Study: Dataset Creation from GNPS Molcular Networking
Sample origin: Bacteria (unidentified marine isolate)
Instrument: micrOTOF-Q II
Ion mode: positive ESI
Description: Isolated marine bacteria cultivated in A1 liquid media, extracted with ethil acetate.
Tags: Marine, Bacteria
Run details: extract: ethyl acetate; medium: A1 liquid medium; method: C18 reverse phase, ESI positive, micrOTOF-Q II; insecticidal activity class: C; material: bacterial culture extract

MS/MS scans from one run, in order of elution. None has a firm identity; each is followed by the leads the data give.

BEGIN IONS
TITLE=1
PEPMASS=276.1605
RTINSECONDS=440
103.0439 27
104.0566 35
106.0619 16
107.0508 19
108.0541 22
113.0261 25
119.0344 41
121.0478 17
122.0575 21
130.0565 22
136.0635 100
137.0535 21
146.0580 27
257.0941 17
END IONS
Not annotated.

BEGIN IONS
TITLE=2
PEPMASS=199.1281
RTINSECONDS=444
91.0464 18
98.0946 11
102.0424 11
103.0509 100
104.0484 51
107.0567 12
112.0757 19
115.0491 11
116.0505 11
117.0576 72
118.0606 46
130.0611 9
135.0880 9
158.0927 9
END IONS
Not annotated.

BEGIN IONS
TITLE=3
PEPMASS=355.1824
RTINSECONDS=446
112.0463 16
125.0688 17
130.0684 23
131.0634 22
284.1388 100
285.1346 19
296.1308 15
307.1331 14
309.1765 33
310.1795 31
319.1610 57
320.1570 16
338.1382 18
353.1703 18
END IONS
Precursor loses 2 H2O to 319.1610, CH2O2 to 309.1765.

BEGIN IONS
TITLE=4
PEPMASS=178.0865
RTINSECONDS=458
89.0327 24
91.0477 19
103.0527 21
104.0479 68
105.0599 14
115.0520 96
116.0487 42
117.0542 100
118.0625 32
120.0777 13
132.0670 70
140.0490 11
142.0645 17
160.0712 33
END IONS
Likely formula C10H11NO2 ([M+H]+, ion C10H12NO2+). Some main peaks are unassigned, so the spectrum may be mixed.

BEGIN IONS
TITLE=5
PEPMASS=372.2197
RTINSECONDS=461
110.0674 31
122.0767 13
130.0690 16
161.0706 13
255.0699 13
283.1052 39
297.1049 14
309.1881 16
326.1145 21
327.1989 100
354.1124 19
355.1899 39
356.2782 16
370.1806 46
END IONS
Precursor loses NH3 to 355.1899, CH3NO to 327.1989.

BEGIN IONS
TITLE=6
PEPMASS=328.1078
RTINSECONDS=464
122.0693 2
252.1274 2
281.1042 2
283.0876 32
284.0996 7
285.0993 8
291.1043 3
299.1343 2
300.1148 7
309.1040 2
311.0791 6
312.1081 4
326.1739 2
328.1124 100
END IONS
Tentative formulas, best first: C20H14N3O2+ 0.70. The first would be C20H13N3O2 as [M+H]+. Assuming C20H14N3O2+: fragment formulas: 311.0791 C20H11N2O2+, 300.1148 C19H14N3O+, 285.0993 C19H13N2O+, 283.0876 C19H11N2O+. Precursor loses NH3 to 311.0791, HNCO to 285.0993.

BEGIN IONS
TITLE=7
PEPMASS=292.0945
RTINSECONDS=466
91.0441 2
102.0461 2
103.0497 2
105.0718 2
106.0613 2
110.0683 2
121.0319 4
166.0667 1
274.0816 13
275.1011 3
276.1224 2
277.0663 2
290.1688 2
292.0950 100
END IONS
Precursor loses H2O to 274.0816.

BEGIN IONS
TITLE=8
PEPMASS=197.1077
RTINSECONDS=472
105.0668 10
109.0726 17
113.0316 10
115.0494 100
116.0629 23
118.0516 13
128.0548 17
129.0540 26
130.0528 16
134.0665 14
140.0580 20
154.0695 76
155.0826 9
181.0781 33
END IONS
Best ion formula, uncertain: C13H13N2+. A better scan would help confirm this. Some main peaks are unassigned, so the spectrum may be mixed.

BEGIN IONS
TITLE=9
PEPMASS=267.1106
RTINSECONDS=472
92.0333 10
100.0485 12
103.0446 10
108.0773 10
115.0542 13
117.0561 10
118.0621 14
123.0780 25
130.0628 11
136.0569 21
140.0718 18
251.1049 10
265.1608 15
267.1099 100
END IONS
Tentative formulas, best first: C11H15N4O4+ 0.11. By mass alone: 140.0718 C7H10NO2+, 100.0485 C3H6N3O+.

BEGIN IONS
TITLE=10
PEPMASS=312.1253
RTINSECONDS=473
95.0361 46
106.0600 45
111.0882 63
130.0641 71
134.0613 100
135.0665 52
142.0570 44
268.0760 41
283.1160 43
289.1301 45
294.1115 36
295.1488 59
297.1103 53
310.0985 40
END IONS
Precursor loses H2O to 294.1115.

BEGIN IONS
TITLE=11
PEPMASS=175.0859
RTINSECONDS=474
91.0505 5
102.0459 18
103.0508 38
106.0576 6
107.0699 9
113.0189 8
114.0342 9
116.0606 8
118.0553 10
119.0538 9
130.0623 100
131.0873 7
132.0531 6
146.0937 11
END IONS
Ion formula C10H11N2O+; adduct and structure open. A better scan would help confirm this. Some main peaks are unassigned, so the spectrum may be mixed.

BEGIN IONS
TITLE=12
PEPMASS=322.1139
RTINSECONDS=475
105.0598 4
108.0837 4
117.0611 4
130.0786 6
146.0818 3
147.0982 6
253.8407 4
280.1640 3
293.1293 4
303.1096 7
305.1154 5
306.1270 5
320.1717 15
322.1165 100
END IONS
Precursor loses C6H8O6 to 146.0818.

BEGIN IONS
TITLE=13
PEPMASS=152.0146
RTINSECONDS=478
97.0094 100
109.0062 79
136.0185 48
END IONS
Best ion formula, uncertain: C5H7NNaOS+. (p = 0.64).
Fragment ions: 109.0062 = C4H6NaS+
Ranked candidates for C5H7NOS [M+Na]+: Goitrin, C=CC1CNC(=S)O1 18%; none of these 82%

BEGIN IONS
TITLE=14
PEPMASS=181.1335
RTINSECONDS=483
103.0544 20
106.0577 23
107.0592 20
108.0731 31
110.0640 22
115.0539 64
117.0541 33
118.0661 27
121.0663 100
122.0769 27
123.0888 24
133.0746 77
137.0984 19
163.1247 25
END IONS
Best ion formula, uncertain: C10H17N2O+. Some main peaks are unassigned, so the spectrum may be mixed.

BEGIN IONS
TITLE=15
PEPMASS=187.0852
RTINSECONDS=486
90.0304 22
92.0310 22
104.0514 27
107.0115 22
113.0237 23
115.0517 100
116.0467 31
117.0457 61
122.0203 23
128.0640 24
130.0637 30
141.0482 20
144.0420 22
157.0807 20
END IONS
By mass alone: 113.0237 C5H5O3+.

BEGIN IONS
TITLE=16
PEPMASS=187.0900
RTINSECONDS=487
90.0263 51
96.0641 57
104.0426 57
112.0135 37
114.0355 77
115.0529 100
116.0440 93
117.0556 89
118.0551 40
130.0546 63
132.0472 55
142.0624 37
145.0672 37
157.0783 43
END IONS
Precursor loses CH2O to 157.0783.

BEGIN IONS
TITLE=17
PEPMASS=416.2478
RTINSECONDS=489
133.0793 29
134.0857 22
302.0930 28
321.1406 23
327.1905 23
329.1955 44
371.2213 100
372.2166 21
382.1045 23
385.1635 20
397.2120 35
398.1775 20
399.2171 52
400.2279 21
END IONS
Precursor loses NH3 to 399.2171, CH3NO to 371.2213.

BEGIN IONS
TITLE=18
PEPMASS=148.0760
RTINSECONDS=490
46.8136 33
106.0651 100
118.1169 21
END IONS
Best ion formula, uncertain: C9H10NO+. This ion alone may not settle the call. (p = 0.70).
Fragment ions: 106.0651 = C7H8N+

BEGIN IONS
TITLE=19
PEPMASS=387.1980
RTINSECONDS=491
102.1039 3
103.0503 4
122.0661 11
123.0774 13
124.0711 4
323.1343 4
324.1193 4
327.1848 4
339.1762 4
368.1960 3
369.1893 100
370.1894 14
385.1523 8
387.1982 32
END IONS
Unassigned.

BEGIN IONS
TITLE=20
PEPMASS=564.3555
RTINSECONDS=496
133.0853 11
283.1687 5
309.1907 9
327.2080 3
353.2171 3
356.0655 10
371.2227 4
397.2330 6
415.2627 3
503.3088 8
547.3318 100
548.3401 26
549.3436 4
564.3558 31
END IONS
[M+NH4]+ of C24H50O13, probably dodecaethylene glycol, OCCOCCOCCOCCOCCOCCOCCOCCOCCOCCOCCOCCO. Likely class: Organooxygen compounds. (p = 0.77).
Fragment ions: 564.3558 = C24H54NO13+ precursor; 547.3318 = C24H51O13+; 503.3088 = C22H47O12+ (piece *OCCOCCOCCOCCOCCOCCOCCOCCOCCOCCOCCO); 309.1907 = C14H29O7+ (piece *CCOCCOCCOCCOCCOCCOCCO); 283.1687 = C19H23O2+; 133.0853 = C6H13O3+ (piece *CCOCCOCCO)
Ranked candidates for C24H50O13 [M+NH4]+: dodecaethylene glycol, OCCOCCOCCOCCOCCOCCOCCOCCOCCOCCOCCOCCO 77%; none of these 23%

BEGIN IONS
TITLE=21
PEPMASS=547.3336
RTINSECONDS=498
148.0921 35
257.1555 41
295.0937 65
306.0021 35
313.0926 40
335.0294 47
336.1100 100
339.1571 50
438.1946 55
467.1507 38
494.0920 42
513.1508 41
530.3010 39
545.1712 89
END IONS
Best ion formula, uncertain: C24H51O13+. This ion alone may not settle the call. Some main peaks are unassigned, so the spectrum may be mixed.

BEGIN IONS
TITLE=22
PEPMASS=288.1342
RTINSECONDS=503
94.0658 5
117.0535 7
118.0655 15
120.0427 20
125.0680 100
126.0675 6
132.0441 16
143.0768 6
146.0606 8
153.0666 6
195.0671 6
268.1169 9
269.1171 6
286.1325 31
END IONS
Best ion formula, uncertain: C15H18N3O3+. Some main peaks are unassigned, so the spectrum may be mixed.

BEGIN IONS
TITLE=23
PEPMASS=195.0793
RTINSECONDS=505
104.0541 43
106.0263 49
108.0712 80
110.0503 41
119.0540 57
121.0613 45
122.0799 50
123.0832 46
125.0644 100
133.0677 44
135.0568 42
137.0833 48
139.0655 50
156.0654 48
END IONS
Precursor loses C2H4O2 to 135.0568. By mass alone: 122.0799 C4H12NO3+.

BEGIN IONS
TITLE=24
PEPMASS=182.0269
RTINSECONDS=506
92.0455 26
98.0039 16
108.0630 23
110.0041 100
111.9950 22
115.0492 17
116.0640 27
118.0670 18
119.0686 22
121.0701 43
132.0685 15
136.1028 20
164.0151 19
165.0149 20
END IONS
Precursor loses H2O to 164.0151.

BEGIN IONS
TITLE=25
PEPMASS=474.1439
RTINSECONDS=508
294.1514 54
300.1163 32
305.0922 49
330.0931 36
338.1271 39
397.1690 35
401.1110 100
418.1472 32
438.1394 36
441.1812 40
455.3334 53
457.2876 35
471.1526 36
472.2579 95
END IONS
Unassigned.

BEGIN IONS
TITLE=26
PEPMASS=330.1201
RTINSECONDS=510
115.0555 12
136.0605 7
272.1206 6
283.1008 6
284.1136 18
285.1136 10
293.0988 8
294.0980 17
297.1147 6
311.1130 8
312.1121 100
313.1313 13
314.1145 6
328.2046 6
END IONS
Tentative formulas, best first: C20H16N3O2+ 0.18. Precursor loses 2 H2O to 294.0980, CH2O2 to 284.1136.

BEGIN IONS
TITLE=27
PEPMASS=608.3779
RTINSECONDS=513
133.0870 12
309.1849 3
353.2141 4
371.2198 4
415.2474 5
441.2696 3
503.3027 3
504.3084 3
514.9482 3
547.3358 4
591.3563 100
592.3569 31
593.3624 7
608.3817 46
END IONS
[M+NH4]+ of C26H54O14, probably HO-PEG13-OH, OCCOCCOCCOCCOCCOCCOCCOCCOCCOCCOCCOCCOCCO. (p = 0.73).
Fragment ions: 608.3817 = C26H58NO14+ precursor; 591.3563 = C26H55O14+; 547.3358 = C24H51O13+ (piece *OCCOCCOCCOCCOCCOCCOCCOCCOCCOCCOCCOCCO); 415.2474 = C18H39O10+ (piece *OCCOCCOCCOCCOCCOCCOCCOCCOCCO); 133.0870 = C6H13O3+ (piece *CCOCCOCCO)
Ranked candidates for C26H54O14 [M+NH4]+: HO-PEG13-OH, OCCOCCOCCOCCOCCOCCOCCOCCOCCOCCOCCOCCOCCO 73%; none of these 27%

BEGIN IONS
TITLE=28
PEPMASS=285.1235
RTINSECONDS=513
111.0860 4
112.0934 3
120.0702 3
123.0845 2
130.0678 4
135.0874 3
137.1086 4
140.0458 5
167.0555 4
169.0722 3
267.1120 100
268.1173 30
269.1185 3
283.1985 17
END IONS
Likely formula C16H16N2O3 ([M+H]+, ion C16H17N2O3+). (p = 0.83).
Fragment ions: 267.1120 = C16H15N2O2+; 137.1086 = C8H13N2+
Ranked candidates for C16H16N2O3 [M+H]+: CC1OC(=O)C2=C1N1CCc3ccccc3C1CC2=NO 37%; none of these 63%

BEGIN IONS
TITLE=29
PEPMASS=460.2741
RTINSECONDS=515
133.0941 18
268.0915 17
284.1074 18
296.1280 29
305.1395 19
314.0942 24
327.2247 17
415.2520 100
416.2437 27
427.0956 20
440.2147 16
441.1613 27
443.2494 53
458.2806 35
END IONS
Precursor loses CH3NO to 415.2520.
